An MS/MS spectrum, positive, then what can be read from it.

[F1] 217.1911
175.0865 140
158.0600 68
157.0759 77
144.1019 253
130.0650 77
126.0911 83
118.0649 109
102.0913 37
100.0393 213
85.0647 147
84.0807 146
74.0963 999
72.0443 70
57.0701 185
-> Ion C11H25N2O2+, likely [M+H]+ of C11H24N2O2; structure open. Retention 0.4 min.
Annotated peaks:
  144.1019: C7H14NO2+ loss of C4H11N
  100.0393: C4H6NO2+ loss of C7H19N
  85.0647: C5H9O+ loss of C6H16N2O
  84.0807: C5H10N+ loss of C6H15NO2
  74.0963: C4H12N+ loss of C7H13NO2
  72.0443: C3H6NO+ loss of C8H19NO
  57.0701: C4H9+ loss of C7H16N2O2

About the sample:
Source given for the study: community of bacterial strains
MS platform: Q Exactive Plus
Run details: method: Q Exactive Plus, C18, positive mode; extract: ethyl acetate; medium: marine broth; setting: sponge inner cup; material: bacterial culture ethyl acetate extract
Study: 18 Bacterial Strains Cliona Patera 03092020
Tags: bacteria, marine, cliona patera
Repository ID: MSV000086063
